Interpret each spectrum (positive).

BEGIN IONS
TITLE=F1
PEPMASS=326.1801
84.0463 15
84.0796 13 C5H10N+
86.0962 12 C5H12N+
110.0709 100 C5H8N3+
120.0806 11 C8H10N+
128.0699 11 C6H10NO2+
129.1000 16
130.0676 9
130.0879 21
136.0757 24 C8H10NO+
145.0601 11 C5H9N2O3+
147.1106 25
157.0972 9 C7H13N2O2+
158.0925 12 C6H12N3O2+
164.1179 15 C9H14N3+
166.0594 12
173.1270 13
175.1160 19
181.1123 14
183.0757 9 C8H11N2O3+
183.1479 16
187.1056 21
209.1001 37
209.1389 13 C10H17N4O+
211.1471 10
215.1362 17
227.1132 46 C9H15N4O3+ (C5H9NO lost)
229.1521 17
237.1347 10 C11H17N4O2+ (C3H7NO2 lost)
244.1666 9
254.1055 9
258.1107 9
280.1660 10
284.1310 9
324.2214 10
326.1826 9 precursor
END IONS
Best ion formula, uncertain: C14H24N5O4+. (p = 0.69). Retention 3.3 min.
Possible structures for C14H23N5O4 [M+H]+ (probability): CC(NC(=O)C(N)Cc1cnc[nH]1)C(=O)NC(C(=O)O)C(C)C 0.30; CC(NC(=O)C(Cc1cnc[nH]1)NC(=O)C(N)C(C)C)C(=O)O 0.06; CC(N)C(=O)NC(Cc1cnc[nH]1)C(=O)NC(C(=O)O)C(C)C 0.05; CC(NC(=O)C(NC(=O)C(N)Cc1cnc[nH]1)C(C)C)C(=O)O 0.05; something else 0.54

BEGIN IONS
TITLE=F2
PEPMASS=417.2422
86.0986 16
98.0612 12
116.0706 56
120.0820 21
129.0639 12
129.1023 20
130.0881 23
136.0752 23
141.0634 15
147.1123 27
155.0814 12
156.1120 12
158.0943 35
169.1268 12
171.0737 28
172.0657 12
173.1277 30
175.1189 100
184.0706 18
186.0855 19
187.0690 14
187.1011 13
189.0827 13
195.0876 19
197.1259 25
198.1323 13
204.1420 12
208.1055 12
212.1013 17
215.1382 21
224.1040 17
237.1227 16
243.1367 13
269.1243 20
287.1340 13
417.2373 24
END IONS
Low-mass fragments fit 147.1123 C6H15N2O2+, 116.0706 C5H10NO2+. Retention 3.3 min.

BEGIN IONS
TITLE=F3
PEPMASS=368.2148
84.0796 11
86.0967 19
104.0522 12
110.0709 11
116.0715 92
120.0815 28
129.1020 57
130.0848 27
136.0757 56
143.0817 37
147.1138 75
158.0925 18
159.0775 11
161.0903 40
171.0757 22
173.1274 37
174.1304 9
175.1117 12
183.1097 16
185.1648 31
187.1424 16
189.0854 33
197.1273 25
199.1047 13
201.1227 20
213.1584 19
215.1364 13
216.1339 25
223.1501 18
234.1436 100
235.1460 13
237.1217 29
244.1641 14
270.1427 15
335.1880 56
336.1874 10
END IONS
Low-mass fragments fit 120.0815 C8H10N+, 116.0715 C5H10NO2+, 86.0967 C5H12N+, 84.0796 C5H10N+. Retention 3.7 min.

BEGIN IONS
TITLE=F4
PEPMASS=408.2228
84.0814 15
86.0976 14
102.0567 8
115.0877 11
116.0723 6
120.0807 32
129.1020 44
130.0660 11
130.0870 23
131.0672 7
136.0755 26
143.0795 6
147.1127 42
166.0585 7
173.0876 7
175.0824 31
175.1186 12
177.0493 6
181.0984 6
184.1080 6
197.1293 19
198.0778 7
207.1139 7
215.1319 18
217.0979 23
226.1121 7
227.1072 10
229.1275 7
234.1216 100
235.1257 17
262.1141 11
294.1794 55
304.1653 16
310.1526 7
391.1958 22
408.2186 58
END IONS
Neutral losses: NH3 to 391.1958. Low-mass fragments fit 130.0870 C6H12NO2+, 130.0660 C9H8N+, 120.0807 C8H10N+, 84.0814 C5H10N+. Retention 3.7 min.

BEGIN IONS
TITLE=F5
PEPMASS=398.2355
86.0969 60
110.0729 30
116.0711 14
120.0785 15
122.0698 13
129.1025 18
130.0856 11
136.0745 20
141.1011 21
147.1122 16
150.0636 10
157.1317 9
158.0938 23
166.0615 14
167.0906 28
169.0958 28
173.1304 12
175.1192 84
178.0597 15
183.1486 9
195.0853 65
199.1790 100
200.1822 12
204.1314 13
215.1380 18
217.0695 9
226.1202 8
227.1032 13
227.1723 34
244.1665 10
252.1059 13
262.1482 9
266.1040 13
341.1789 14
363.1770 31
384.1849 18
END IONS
Low-mass fragments fit 147.1122 C6H15N2O2+, 116.0711 C5H10NO2+, 86.0969 C5H12N+. Retention 3.8 min.

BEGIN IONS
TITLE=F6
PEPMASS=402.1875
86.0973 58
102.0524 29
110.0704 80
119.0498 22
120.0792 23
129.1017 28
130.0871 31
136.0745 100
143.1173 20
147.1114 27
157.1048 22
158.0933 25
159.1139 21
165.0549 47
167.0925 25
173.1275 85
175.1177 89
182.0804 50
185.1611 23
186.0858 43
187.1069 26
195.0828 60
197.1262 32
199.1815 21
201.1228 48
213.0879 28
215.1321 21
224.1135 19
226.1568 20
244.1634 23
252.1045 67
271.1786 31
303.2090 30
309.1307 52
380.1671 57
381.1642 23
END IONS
Neutral losses: C6H8O6 to 226.1568. Low-mass fragments fit 130.0871 C6H12NO2+, 86.0973 C5H12N+. Retention 3.8 min.

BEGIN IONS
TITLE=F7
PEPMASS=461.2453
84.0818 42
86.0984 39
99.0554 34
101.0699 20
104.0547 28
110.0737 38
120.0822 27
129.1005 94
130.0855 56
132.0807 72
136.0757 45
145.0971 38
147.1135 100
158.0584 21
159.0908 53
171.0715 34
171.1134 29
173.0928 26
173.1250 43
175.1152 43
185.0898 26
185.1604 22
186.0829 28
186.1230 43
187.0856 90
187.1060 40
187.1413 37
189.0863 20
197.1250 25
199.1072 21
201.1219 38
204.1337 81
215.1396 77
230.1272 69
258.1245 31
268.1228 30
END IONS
Low-mass fragments fit 132.0807 C9H10N+, 101.0699 C4H9N2O+, 99.0554 C4H7N2O+, 84.0818 C5H10N+. Retention 3.9 min.

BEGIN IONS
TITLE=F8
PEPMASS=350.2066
84.0807 8 C5H10N+
86.0981 9
110.0712 6 C5H8N3+
115.0854 5 C5H11N2O+
116.0713 5 C5H10NO2+
120.0556 4
120.0814 100 C8H10N+
121.0871 12
129.1013 16 C6H13N2O+
130.0638 3
136.0728 7
143.1183 9 C7H15N2O+
147.1128 11 C6H15N2O2+
166.0629 5
173.0887 4
173.1272 5 C8H17N2O2+
175.1196 13
189.1051 4
197.1287 4
201.1204 8
203.1362 9
209.1363 4
215.1359 4
226.1125 5
226.1557 3
227.1006 4
233.0977 4
233.1641 15 C14H21N2O+
234.1400 3
243.1345 4
244.1687 4
258.1328 4
294.1101 3
312.1531 3
315.1363 4
315.1681 3
END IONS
Likely formula C18H27N3O4 ([M+H]+, ion C18H28N3O4+). (p = 0.86). Retention 3.9 min.
Possible structures for C18H27N3O4 [M+H]+ (probability): Phe-Ile-Ala, CCC(C)C(NC(=O)C(N)Cc1ccccc1)C(=O)NC(C)C(=O)O 0.21; Phe-Ala-Ile, CCC(C)C(NC(=O)C(C)NC(=O)C(N)Cc1ccccc1)C(=O)O 0.21; Leu-Phe-Ala, CC(C)CC(N)C(=O)NC(Cc1ccccc1)C(=O)NC(C)C(=O)O 0.06; Phe-Leu-Ala, CC(C)CC(NC(=O)C(N)Cc1ccccc1)C(=O)NC(C)C(=O)O 0.05; Ile-Phe-Ala, CCC(C)C(N)C(=O)NC(Cc1ccccc1)C(=O)NC(C)C(=O)O 0.03; something else 0.44

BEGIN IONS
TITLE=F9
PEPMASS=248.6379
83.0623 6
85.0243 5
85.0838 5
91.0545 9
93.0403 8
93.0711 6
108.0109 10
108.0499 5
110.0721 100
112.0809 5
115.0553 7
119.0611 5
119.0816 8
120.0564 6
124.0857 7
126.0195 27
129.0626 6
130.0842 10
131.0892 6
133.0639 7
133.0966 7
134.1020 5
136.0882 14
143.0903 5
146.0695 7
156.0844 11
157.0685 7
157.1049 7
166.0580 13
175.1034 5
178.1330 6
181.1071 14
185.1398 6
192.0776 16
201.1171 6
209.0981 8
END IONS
No confident match or formula. Retention 4.2 min.

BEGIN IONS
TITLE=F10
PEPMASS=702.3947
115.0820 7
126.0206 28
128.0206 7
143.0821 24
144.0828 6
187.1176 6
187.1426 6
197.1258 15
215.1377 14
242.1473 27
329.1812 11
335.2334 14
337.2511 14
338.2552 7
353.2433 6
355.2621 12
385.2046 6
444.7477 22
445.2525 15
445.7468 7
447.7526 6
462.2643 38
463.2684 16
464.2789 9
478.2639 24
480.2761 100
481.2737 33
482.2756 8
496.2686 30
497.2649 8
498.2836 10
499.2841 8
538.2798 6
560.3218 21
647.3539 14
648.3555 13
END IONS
Unassigned. Retention 4.2 min.

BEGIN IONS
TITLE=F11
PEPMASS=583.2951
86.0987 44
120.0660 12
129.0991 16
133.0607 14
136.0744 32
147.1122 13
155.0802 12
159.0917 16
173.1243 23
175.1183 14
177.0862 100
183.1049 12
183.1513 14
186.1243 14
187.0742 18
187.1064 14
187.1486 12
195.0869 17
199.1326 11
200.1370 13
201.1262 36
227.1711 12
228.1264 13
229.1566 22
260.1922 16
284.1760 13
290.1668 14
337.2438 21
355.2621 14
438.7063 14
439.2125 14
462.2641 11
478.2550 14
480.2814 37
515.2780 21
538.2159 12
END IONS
Low-mass fragments fit 147.1122 C6H15N2O2+, 120.0660 C4H10NO3+. Retention 4.3 min.

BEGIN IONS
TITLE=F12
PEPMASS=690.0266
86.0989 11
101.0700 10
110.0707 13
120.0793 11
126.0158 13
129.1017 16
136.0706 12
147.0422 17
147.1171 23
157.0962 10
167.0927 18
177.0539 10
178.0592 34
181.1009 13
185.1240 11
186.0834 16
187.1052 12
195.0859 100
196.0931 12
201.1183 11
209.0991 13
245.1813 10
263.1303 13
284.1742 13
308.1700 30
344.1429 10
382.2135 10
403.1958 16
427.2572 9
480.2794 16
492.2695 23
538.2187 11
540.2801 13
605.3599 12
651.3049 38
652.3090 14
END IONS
Low-mass fragments fit 147.1171 C11H15+, 101.0700 C4H9N2O+. Retention 4.8 min.

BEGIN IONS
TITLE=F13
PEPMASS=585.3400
107.0837 5
109.0973 4
112.0867 4
113.0265 7
121.1002 8 C9H13+
123.0442 8 C7H7O2+
135.1167 14 C10H15+
141.0171 12 C6H5O4+
147.0376 5
147.1191 4
151.0758 100 C9H11O2+
152.0771 10
159.0261 6
159.1152 5
161.1346 7
165.0943 14
175.0755 17 C11H11O2+
175.1472 6 C13H19+
184.0688 4
189.0873 9
189.1646 10 C14H21+
191.1057 25 C12H15O2+
192.1031 5
203.1802 8 C15H23+
205.1214 11 C13H17O2+
219.1370 13 C14H19O2+
231.1314 5
243.1346 6
245.2332 6
309.0995 4
327.1082 20 C15H19O8+
328.0965 5
409.3105 10 C28H41O2+
410.3231 6
450.2213 4
568.3029 4
END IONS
Best ion formula, uncertain: C34H49O8+. (p = 0.54). Retention 6.7 min.

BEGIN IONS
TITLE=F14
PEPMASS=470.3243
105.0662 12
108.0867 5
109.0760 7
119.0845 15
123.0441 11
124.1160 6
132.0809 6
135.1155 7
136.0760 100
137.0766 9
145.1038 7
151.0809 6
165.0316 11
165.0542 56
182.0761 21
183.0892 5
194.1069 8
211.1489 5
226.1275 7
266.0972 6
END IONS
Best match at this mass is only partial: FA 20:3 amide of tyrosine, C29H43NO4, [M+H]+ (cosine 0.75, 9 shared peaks). Low-mass fragments fit 136.0760 C8H10NO+, 132.0809 C9H10N+, 109.0760 C6H9N2+. Retention 7.7 min.

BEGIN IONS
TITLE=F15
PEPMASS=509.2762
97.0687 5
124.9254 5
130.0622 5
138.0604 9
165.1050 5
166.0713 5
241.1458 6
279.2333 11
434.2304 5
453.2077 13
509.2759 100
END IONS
Best ion formula, uncertain: C29H43NaO4P+. This ion alone may not settle the call. Retention 8.0 min.

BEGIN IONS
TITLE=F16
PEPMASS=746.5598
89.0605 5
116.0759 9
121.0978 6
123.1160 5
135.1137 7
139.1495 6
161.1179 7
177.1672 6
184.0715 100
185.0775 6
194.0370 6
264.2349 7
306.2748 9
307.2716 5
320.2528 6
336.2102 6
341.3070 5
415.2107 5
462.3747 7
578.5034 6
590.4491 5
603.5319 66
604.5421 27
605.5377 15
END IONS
Low-mass fragments fit 161.1179 C8H17O3+, 89.0605 C4H9O2+. Retention 8.4 min.

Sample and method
Organism or sample type: Mus musculus
MS platform: maXis
Health: healthy
Material: ileum
Treatment: gavage of Taurocholic acid
Method: C18 reverse phase, ESI positive, maXis Impact HD
Extract: methanol-water (7:3)
Background: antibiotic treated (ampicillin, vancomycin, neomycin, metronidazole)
Data set: Antibiotic Mice All Tissue
Tags: Antibiotics, Bile Acids, Mice tissue
Repository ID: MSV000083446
